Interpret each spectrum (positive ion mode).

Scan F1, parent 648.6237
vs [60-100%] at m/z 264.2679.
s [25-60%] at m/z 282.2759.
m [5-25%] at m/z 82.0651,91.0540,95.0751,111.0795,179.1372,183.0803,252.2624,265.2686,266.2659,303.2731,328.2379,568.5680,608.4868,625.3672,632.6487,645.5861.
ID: Ion formula C42H82NO3+; adduct and structure open. This scan alone may not settle the call. Retention 9.4 min.

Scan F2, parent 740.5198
vs [60-100%] at m/z 603.5306 [C37H72NaO4+ (loss of C2H4NO4P)].
s [25-60%] at m/z 120.9662,164.0084 [C2H8NNaO4P+],577.5101,599.4985 [C37H68NaO4+ (loss of C2H8NO4P)].
m [5-25%] at m/z 95.0848 [C7H11+],115.0722,117.0915 [C6H13O2+],135.1147,184.0716,307.2705,308.2888,597.4965,601.5300 [C36H74O4P+ (loss of C3H2NNaO4)],697.4851,736.4648,737.5344,740.5148 [C39H76NNaO8P+ (precursor)].
ID: Tentative composition C39H76NNaO8P+. Retention 9.6 min.

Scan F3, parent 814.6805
vs [60-100%] at m/z 184.0737 [C5H15NO4P+].
m [5-25%] at m/z 92.0659,121.9487,133.0867,164.0280,245.1602,253.2624 [C16H33N2+],264.2677,381.2920,552.5240,577.5175,581.8688,616.5886,634.6151,756.5354,814.6903.
w [0-5%] at m/z 185.0776,717.0660.
ID: A weak lead: SM 41:3;O2, C46H89N2O6P, [M+NH4]+. Retention 9.7 min.

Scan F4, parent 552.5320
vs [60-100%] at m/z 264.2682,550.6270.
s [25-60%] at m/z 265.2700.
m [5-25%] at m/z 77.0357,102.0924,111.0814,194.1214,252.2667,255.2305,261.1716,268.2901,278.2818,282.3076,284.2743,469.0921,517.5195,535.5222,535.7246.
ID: C35H70NO3+; most likely C35H69NO3 as [M+H]+. No structure assigned. Some main peaks are unassigned, so the spectrum may be mixed. Retention 9.7 min.

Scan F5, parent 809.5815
vs [60-100%] at m/z 184.0732 [C5H15NO4P+].
m [5-25%] at m/z 115.0785,125.0034,146.9822,165.9607,175.1288,186.0696,194.9976,264.2720,441.2366,475.1259,604.5351,616.6105,625.5022,689.6617,749.5278 [C42H74N2O7P+ (loss of C3H8O)],754.5455,795.6586.
ID: Tentative composition C45H82N2O8P+. Retention 9.7 min.

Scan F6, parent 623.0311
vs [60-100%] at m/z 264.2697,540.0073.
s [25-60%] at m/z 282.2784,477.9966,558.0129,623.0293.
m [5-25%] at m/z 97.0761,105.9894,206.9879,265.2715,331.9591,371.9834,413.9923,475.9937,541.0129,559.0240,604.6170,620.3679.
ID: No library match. No confident formula. Low-mass fragments fit 97.0761 C5H9N2+. Retention 9.8 min.

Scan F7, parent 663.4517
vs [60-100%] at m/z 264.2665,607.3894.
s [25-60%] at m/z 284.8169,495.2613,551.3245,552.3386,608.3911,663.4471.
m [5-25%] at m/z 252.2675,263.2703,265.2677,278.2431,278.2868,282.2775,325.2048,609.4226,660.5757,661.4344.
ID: Ion formula C42H64O4P+; adduct and structure open. This scan alone may not settle the call. Some main peaks are unassigned, so the spectrum may be mixed. Retention 9.9 min.

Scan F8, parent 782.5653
vs [60-100%] at m/z 184.0736.
s [25-60%] at m/z 146.9800.
m [5-25%] at m/z 86.0954 [C5H12N+],99.0841,116.0809,117.0951,124.9946,185.0755,269.1799,419.2375,440.3397,537.4840,577.5287,599.5016,617.5108,723.4918 [C39H73NaO8P+ (loss of C3H9N)],724.4908 [C38H72NNaO8P+ (loss of C4H10)],782.5741 [C42H82NNaO8P+ (precursor)].
ID: Tentative composition C42H82NNaO8P+. Retention 10.1 min.

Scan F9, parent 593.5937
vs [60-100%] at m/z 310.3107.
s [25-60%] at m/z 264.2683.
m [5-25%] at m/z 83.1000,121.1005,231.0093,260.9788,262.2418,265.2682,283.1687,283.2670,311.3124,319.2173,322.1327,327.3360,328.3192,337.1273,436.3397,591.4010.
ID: Tentative composition C38H77N2O2+. This scan alone may not settle the call. Some main peaks are unassigned, so the spectrum may be mixed. Retention 10.1 min.

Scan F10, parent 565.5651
vs [60-100%] at m/z 282.2792 [C18H36NO+],310.3107 [C20H40NO+].
s [25-60%] at m/z 264.2673,283.2824,299.3065 [C18H39N2O+],309.3274 [C20H41N2+].
m [5-25%] at m/z 96.0817 [C6H10N+],97.0996,109.1009 [C8H13+],121.0984 [C4H13N2O2+],133.1004 [C10H13+],245.2324,265.2696,281.2969 [C18H37N2+],282.3333,284.2926 [C18H38NO+],311.3135,327.3380 [C20H43N2O+].
ID: Tentatively N-[2-(hexadecanoylamino)ethyl]octadecanamide, CCCCCCCCCCCCCCCCCC(=O)NCCNC(=O)CCCCCCCCCCCCCCC or a related isomer (C36H72N2O2, [M+H]+). Retention 10.1 min.
Candidates for C36H72N2O2 [M+H]+, with the chance of each: 0.68 N-[2-(hexadecanoylamino)ethyl]octadecanamide, CCCCCCCCCCCCCCCCCC(=O)NCCNC(=O)CCCCCCCCCCCCCCC; 0.32 other

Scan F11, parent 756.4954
vs [60-100%] at m/z 184.0737.
m [5-25%] at m/z 87.0439 [C4H7O2+],115.0765 [C6H11O2+],125.0013 [C4H6KO2+],145.0863 [C7H13O3+],175.1361,200.1168,200.1423 [C14H18N+],200.8903,203.1289 [C10H19O4+],229.1417 [C12H21O4+],258.1637,261.1710 [C13H25O5+],313.2051,345.7558,697.4691,754.0171,756.4995 [C39H76KNO8P+ (precursor)].
ID: Tentative composition C39H76KNO8P+. This ion alone may not settle the call. Retention 10.2 min.

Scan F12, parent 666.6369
vs [60-100%] at m/z 264.2666.
m [5-25%] at m/z 117.0905 [C6H13O2+],212.2052,252.2665 [C17H34N+],253.2908 [C18H37+],261.1556,265.2727,282.2749,283.2798,292.3024 [C20H38N+],319.3135,338.2783,354.2270,366.3877,608.3904,630.6118,646.6212,664.4568.
ID: Likely the lipid Cer 42:1;O3 (C42H83NO4, [M+H]+). Retention 10.2 min.

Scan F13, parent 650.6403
vs [60-100%] at m/z 264.2679.
s [25-60%] at m/z 265.2698,282.2773 [C18H36NO+].
m [5-25%] at m/z 95.0847 [C7H11+],96.0876,172.9628,213.1096,252.2726,252.3015,262.2604,283.2745,292.3031,346.3287 [C20H44NO3+],371.1669,399.3362,632.6219,647.4431,648.4413.
ID: A weak lead: Cer 42:1;O2, C42H83NO3, [M+H]+. Retention 10.2 min.

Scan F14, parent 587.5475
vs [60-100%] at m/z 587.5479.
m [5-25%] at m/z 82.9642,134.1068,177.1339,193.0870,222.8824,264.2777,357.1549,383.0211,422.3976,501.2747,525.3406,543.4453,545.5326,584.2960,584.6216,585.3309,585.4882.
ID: Ion formula C36H72N2NaO2+; adduct and structure open. This ion alone may not settle the call. Retention 10.3 min.

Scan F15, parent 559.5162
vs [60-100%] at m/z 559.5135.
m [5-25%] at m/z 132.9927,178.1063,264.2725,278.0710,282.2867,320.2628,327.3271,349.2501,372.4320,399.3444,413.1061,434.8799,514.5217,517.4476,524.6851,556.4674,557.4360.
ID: Tentative composition C34H68N2NaO2+. This ion alone may not settle the call. Retention 10.4 min.

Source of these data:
Instrument: maXis
Preparation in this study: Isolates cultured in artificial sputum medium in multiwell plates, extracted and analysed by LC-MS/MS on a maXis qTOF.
Run type: pooled QC
Study: CF Strains ASM Media
